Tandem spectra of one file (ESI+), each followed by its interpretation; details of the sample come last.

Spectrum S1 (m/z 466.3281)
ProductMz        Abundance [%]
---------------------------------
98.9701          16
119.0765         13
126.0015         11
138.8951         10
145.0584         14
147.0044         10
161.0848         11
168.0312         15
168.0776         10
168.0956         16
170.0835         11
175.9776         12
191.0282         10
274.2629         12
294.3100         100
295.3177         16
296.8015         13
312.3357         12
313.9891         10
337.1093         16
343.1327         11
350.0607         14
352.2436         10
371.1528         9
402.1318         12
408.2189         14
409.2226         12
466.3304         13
Ion formula probably C23H49NO6P+. Some main peaks are unassigned, so the spectrum may be mixed. tR 7.0 min.

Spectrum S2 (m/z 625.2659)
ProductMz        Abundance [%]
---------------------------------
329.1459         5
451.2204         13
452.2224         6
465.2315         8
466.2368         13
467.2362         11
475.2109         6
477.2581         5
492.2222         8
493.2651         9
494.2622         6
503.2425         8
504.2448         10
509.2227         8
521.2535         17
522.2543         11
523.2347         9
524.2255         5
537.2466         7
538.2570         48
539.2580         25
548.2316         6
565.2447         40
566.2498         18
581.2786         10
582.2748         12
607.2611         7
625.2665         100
Ion formula probably C35H37N4O7+. Estimated probability 0.63. tR 7.8 min.
Peak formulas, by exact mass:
329.1459 C13H21N4O6+
523.2347 C31H31N4O4+
539.2580 C33H35N2O5+
565.2447 C33H33N4O5+
581.2786 C34H37N4O5+
625.2665 C35H37N4O7+ precursor

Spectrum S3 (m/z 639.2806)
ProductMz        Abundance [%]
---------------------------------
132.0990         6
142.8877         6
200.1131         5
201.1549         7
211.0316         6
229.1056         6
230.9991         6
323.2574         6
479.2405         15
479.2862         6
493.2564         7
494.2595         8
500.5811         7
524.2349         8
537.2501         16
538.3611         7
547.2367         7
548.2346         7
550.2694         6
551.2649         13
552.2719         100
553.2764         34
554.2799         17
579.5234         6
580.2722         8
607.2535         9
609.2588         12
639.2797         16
Ion formula probably C36H39N4O7+. This scan alone may not settle the call. tR 8.1 min.

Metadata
Organism or sample type: Porites
MS platform: maXis
Study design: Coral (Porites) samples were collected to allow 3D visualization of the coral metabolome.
Material: coral tissue
Title: 3D Coral Metabolomics
Repository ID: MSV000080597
